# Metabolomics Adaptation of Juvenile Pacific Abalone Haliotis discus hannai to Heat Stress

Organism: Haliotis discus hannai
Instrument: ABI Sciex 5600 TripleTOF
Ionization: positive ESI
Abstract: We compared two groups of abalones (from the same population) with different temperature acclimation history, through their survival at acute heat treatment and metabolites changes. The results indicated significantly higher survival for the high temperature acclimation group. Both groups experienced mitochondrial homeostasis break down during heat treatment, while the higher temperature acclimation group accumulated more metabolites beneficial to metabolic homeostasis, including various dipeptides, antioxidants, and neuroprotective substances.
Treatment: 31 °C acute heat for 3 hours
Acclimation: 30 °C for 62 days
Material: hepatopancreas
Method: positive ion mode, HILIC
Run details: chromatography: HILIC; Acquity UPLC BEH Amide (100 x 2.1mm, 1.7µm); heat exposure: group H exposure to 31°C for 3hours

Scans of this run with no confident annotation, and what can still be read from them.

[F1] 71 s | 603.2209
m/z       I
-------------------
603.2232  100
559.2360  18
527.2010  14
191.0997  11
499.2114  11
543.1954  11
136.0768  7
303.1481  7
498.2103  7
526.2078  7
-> Neutral losses: CO2 to 559.2360. No formula scored well. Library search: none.

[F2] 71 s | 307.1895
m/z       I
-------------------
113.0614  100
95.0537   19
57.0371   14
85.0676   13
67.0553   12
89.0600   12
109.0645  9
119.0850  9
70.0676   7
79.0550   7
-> Best ion formula, uncertain: C18H27O4+.

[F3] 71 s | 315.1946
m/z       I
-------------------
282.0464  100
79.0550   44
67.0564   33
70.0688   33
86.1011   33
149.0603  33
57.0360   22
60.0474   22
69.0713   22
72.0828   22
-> Best ion formula, uncertain: C20H27O3+. Some main peaks are unassigned, so the spectrum may be mixed.

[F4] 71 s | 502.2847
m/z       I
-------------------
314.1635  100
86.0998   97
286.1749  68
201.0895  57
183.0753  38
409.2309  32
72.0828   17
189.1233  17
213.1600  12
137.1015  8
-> Best ion formula, uncertain: C22H40N5O8+. The call may need more than this one scan.

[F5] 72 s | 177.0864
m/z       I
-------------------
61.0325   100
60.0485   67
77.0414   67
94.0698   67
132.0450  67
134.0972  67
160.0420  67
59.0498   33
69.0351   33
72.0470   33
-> Best ion formula, uncertain: C6H13N2O4+. The call may need more than this one scan. Some main peaks are unassigned, so the spectrum may be mixed.

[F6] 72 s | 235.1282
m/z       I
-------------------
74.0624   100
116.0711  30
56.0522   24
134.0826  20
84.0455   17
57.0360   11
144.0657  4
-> By mass alone: 116.0711 C5H10NO2+, 84.0455 C4H6NO+. Often a marker: 84.0455 (glutamate or glutamine fragment); isomers are possible. No formula scored well. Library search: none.

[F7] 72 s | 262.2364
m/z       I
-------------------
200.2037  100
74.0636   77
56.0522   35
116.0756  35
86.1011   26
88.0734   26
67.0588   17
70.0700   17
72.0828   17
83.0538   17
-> No formula scored well. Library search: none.

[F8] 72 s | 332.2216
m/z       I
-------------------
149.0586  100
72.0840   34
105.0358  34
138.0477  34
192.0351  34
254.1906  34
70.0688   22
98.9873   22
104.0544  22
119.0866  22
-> Best ion formula, uncertain: C20H30NO3+. Another ion of the same compound would help confirm this.

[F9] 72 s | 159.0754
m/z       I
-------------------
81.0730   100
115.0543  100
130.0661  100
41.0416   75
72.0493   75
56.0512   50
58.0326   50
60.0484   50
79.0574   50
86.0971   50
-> No formula scored well. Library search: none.

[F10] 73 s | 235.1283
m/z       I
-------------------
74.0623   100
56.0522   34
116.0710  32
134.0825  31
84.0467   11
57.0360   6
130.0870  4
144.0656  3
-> Best ion formula, uncertain: C9H19N2O5+. The call may need more than this one scan. Some main peaks are unassigned, so the spectrum may be mixed.

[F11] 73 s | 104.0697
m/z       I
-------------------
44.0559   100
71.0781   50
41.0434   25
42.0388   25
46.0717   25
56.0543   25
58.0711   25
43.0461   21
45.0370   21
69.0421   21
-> The ion is C4H10NO2+. Some main peaks are unassigned, so the spectrum may be mixed.

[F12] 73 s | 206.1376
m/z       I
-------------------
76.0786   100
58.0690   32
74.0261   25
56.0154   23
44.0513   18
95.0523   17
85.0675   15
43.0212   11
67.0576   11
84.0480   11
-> Best ion formula, uncertain: C9H20NO4+. This scan alone may not settle the call. Some main peaks are unassigned, so the spectrum may be mixed.

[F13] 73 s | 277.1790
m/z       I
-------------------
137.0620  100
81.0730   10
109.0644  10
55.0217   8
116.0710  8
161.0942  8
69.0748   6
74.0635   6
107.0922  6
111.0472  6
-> Best ion formula, uncertain: C17H25O3+. Another ion of the same compound would help confirm this.

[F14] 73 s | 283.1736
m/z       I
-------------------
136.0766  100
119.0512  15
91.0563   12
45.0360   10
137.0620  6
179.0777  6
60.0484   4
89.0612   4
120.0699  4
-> Best ion formula, uncertain: C12H27O7+. The call may need more than this one scan. Some main peaks are unassigned, so the spectrum may be mixed.

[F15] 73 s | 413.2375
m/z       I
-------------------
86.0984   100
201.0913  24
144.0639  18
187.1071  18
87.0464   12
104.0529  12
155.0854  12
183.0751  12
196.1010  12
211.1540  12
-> By mass alone: 86.0984 C5H12N+. Often a marker: 86.0984 (leucine or isoleucine immonium); isomers are possible. No formula scored well. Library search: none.

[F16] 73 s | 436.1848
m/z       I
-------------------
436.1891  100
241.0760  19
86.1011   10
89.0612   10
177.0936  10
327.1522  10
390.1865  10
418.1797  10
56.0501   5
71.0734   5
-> Neutral losses: H2O to 418.1797, CH2O2 to 390.1865. By mass alone: 89.0612 C4H9O2+, 56.0501 C3H6N+. Often a marker: 89.0612 (polyethylene glycol unit); isomers are possible. No formula scored well. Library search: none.

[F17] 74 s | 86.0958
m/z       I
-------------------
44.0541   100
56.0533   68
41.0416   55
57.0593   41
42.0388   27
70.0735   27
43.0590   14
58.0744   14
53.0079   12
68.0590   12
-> Likely formula C5H11N ([M+H]+, ion C5H12N+). Some main peaks are unassigned, so the spectrum may be mixed.

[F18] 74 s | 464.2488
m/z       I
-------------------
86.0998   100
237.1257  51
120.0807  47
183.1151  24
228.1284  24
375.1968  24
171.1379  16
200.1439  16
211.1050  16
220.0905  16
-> Best ion formula, uncertain: C22H34N5O6+. The call may need more than this one scan.

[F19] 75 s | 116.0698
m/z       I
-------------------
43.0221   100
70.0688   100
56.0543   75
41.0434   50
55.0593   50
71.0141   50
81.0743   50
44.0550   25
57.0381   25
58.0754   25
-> Neutral losses: C2H7N to 71.0141. Best ion formula, uncertain: C5H10NO2+. Some main peaks are unassigned, so the spectrum may be mixed.

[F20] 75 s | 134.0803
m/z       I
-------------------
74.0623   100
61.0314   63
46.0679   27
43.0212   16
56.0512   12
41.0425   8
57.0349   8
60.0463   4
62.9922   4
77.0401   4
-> Best ion formula, uncertain: C5H12NO3+. Some main peaks are unassigned, so the spectrum may be mixed.

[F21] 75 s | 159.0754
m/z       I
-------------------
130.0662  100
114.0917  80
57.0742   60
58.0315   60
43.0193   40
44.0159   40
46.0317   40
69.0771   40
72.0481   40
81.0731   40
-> Best ion formula, uncertain: C6H11N2O3+. This scan alone may not settle the call. Some main peaks are unassigned, so the spectrum may be mixed.

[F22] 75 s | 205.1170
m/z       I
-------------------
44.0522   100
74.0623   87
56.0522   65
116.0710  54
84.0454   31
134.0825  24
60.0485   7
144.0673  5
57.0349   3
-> By mass alone: 116.0710 C5H10NO2+. No formula scored well. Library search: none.

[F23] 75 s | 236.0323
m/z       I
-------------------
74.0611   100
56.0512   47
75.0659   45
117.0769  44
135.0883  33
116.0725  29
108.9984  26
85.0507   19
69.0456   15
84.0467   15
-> By mass alone: 116.0725 C5H10NO2+, 74.0611 C3H8NO+, 56.0512 C3H6N+. No formula scored well. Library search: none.

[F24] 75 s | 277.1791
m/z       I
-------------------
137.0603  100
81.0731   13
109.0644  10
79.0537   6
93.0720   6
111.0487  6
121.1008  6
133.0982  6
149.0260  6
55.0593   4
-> Fragment formulas: 137.0603 C8H9O2+, 109.0644 C7H9O+, 79.0537 C6H7+. Best ion formula, uncertain: C17H25O3+.

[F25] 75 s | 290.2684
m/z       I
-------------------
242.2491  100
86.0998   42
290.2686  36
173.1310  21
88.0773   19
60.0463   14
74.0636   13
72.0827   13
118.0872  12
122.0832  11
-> Best ion formula, uncertain: C16H36NO3+.

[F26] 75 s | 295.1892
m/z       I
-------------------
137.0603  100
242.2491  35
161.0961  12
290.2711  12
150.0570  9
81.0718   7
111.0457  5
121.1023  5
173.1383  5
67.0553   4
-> Fragments: 161.0961 C11H13O+, 137.0603 C8H9O2+, 81.0718 C6H9+. Best ion formula, uncertain: C17H27O4+.
Chance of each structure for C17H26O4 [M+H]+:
  0.14 10-(4-hydroxy-3-methoxyphenyl)decanoic acid, COc1cc(CCCCCCCCCC(=O)O)ccc1O
  0.86 none of these

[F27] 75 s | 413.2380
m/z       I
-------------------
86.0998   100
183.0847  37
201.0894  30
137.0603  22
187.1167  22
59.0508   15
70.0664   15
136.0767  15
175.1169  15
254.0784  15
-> By mass alone: 70.0664 C4H8N+, 59.0508 C3H7O+. No formula scored well. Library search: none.

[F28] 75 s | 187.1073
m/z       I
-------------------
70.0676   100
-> Best ion formula, uncertain: C8H15N2O3+. The call may need more than this one scan. Some main peaks are unassigned, so the spectrum may be mixed.

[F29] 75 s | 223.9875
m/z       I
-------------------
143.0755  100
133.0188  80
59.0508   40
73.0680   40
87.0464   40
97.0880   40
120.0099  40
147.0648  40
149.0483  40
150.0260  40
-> No formula scored well. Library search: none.

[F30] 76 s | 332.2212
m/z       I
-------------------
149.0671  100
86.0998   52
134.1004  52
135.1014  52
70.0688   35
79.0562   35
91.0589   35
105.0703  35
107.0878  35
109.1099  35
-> Best ion formula, uncertain: C20H30NO3+. Another ion of the same compound would help confirm this. Some main peaks are unassigned, so the spectrum may be mixed.

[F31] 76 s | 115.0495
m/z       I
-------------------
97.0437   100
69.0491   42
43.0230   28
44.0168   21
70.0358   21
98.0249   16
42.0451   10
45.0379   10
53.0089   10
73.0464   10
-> Neutral losses: NH3 to 98.0249. Best ion formula, uncertain: C4H7N2O2+. Some main peaks are unassigned, so the spectrum may be mixed.

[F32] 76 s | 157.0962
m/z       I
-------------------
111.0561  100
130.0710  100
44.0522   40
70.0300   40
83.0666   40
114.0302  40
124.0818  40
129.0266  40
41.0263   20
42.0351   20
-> Neutral losses: C2H6O to 111.0561. The ion is C7H13N2O2+. Another ion of the same compound would help confirm this. Some main peaks are unassigned, so the spectrum may be mixed.

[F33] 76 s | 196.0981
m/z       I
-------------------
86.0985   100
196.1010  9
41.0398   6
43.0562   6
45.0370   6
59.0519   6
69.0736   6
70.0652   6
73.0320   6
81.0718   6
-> By mass alone: 86.0985 C5H12N+, 70.0652 C4H8N+, 41.0398 C3H5+. Often a marker: 86.0985 (leucine or isoleucine immonium); isomers are possible. No formula scored well. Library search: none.

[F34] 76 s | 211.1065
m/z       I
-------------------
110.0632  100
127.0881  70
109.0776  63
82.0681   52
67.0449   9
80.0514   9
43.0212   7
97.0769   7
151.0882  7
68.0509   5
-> Best ion formula, uncertain: C10H15N2O3+. The call may need more than this one scan. Some main peaks are unassigned, so the spectrum may be mixed.
